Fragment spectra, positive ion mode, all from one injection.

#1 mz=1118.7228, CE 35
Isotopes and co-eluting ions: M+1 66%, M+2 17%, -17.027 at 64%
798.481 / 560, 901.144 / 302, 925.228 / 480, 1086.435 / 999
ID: Tentative composition C60H96N9O11+. Another ion of the same compound would help confirm this. Some main peaks are unassigned, so the spectrum may be mixed. Observed at 892 s.

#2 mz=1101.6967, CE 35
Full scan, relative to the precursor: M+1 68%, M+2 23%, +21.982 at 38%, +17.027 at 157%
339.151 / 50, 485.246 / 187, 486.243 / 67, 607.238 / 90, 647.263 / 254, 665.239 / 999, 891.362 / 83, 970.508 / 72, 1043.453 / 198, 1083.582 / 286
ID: [M+H]+ of C60H92N8O11; a weak lead is Aureobasidin A, CCC(C)C1NC(=O)C2CCCN2C(=O)C(Cc2ccccc2)N(C)C(=O)C(Cc2ccccc2)NC(=O)C(C(C)C)N(C)C(=O)C(C(C)CC)OC(=O)C(C(C)(C)O)N(C)C(=O)C(CC(C)C)NC(=O)C(C(C)C)N(C)C1=O or something close to it. This scan alone may not settle the call. Estimated probability 0.52. Observed at 903 s.
Structure candidates for C60H92N8O11 [M+H]+, most likely first: Aureobasidin A, CCC(C)C1NC(=O)C2CCCN2C(=O)C(Cc2ccccc2)N(C)C(=O)C(Cc2ccccc2)NC(=O)C(C(C)C)N(C)C(=O)C(C(C)CC)OC(=O)C(C(C)(C)O)N(C)C(=O)C(CC(C)C)NC(=O)C(C(C)C)N(C)C1=O, p=0.52; CCC(C)C1OC(=O)C(C(C)(C)O)N(C)C(=O)C(CC(C)C)NC(=O)C(C(C)C)N(C)C(=O)C(CC(C)C)NC(=O)C2CCCN2C(=O)C(Cc2ccccc2)N(C)C(=O)C(Cc2ccccc2)NC(=O)C(C(C)C)N(C)C1=O, p=0.03; not listed, p=0.45

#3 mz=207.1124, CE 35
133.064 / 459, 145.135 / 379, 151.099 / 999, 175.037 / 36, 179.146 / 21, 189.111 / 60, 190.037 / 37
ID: Tentative composition C11H15N2O2+. Another ion of the same compound would help confirm this. Estimated probability 0.79. Observed at 890 s.
Annotated peaks: 133.064: C9H9O+

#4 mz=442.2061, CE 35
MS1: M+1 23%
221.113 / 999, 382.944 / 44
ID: Reads as siloxane background ion. This scan alone may not settle the call. Estimated probability 0.93. Observed at 898 s.

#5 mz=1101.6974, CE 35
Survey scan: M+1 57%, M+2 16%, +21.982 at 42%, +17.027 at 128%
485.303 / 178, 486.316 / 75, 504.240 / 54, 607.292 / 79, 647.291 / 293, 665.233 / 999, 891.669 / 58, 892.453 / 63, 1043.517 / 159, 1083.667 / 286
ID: [M+H]+ of C60H92N8O11; a weak lead is Aureobasidin A, CCC(C)C1NC(=O)C2CCCN2C(=O)C(Cc2ccccc2)N(C)C(=O)C(Cc2ccccc2)NC(=O)C(C(C)C)N(C)C(=O)C(C(C)CC)OC(=O)C(C(C)(C)O)N(C)C(=O)C(CC(C)C)NC(=O)C(C(C)C)N(C)C1=O or something close to it. This scan alone may not settle the call. Estimated probability 0.52. Observed at 901 s.
Annotated peaks: 665.233: C30H33N8O10+
Structure candidates for C60H92N8O11 [M+H]+, most likely first: Aureobasidin A, CCC(C)C1NC(=O)C2CCCN2C(=O)C(Cc2ccccc2)N(C)C(=O)C(Cc2ccccc2)NC(=O)C(C(C)C)N(C)C(=O)C(C(C)CC)OC(=O)C(C(C)(C)O)N(C)C(=O)C(CC(C)C)NC(=O)C(C(C)C)N(C)C1=O, p=0.52; CCC(C)C1OC(=O)C(C(C)(C)O)N(C)C(=O)C(CC(C)C)NC(=O)C(C(C)C)N(C)C(=O)C(CC(C)C)NC(=O)C2CCCN2C(=O)C(Cc2ccccc2)N(C)C(=O)C(Cc2ccccc2)NC(=O)C(C(C)C)N(C)C1=O, p=0.03; not listed, p=0.45

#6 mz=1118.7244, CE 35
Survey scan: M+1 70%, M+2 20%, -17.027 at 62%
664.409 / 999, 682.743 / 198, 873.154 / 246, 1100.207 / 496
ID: Tentative composition C60H96N9O11+. Another ion of the same compound would help confirm this. Estimated probability 0.82. Observed at 888 s.

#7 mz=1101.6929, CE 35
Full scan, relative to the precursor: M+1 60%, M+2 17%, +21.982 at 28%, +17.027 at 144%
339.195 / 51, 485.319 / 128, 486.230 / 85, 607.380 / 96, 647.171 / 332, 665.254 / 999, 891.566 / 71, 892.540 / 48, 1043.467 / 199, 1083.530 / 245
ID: [M+H]+ of C60H92N8O11; a weak lead is Aureobasidin A, CCC(C)C1NC(=O)C2CCCN2C(=O)C(Cc2ccccc2)N(C)C(=O)C(Cc2ccccc2)NC(=O)C(C(C)C)N(C)C(=O)C(C(C)CC)OC(=O)C(C(C)(C)O)N(C)C(=O)C(CC(C)C)NC(=O)C(C(C)C)N(C)C1=O or something close to it. Estimated probability 0.56. Observed at 894 s.
Annotated peaks: 665.254: C32H37N6O10+
Structure candidates for C60H92N8O11 [M+H]+, most likely first: Aureobasidin A, CCC(C)C1NC(=O)C2CCCN2C(=O)C(Cc2ccccc2)N(C)C(=O)C(Cc2ccccc2)NC(=O)C(C(C)C)N(C)C(=O)C(C(C)CC)OC(=O)C(C(C)(C)O)N(C)C(=O)C(CC(C)C)NC(=O)C(C(C)C)N(C)C1=O, p=0.56; not listed, p=0.44

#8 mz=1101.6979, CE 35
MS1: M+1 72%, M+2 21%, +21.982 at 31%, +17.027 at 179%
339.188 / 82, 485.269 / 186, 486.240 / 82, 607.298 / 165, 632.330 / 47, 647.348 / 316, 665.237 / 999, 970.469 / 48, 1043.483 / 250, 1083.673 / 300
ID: [M+H]+ of C60H92N8O11; a weak lead is Aureobasidin A, CCC(C)C1NC(=O)C2CCCN2C(=O)C(Cc2ccccc2)N(C)C(=O)C(Cc2ccccc2)NC(=O)C(C(C)C)N(C)C(=O)C(C(C)CC)OC(=O)C(C(C)(C)O)N(C)C(=O)C(CC(C)C)NC(=O)C(C(C)C)N(C)C1=O or something close to it. This scan alone may not settle the call. Estimated probability 0.52. Observed at 898 s.
Annotated peaks: 665.237: C30H33N8O10+
Structure candidates for C60H92N8O11 [M+H]+, most likely first: Aureobasidin A, CCC(C)C1NC(=O)C2CCCN2C(=O)C(Cc2ccccc2)N(C)C(=O)C(Cc2ccccc2)NC(=O)C(C(C)C)N(C)C(=O)C(C(C)CC)OC(=O)C(C(C)(C)O)N(C)C(=O)C(CC(C)C)NC(=O)C(C(C)C)N(C)C1=O, p=0.52; CCC(C)C1OC(=O)C(C(C)(C)O)N(C)C(=O)C(CC(C)C)NC(=O)C(C(C)C)N(C)C(=O)C(CC(C)C)NC(=O)C2CCCN2C(=O)C(Cc2ccccc2)N(C)C(=O)C(Cc2ccccc2)NC(=O)C(C(C)C)N(C)C1=O, p=0.03; not listed, p=0.45

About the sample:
Species named by the depositors: Brassica oleracea var. capitata
MS platform: LTQ-FT (Thermo Fisher Scientific)
Sample metadata: organism: Brassica oleracea var. capitata; tissue: leaf; cultivar: Kanpachi
Title: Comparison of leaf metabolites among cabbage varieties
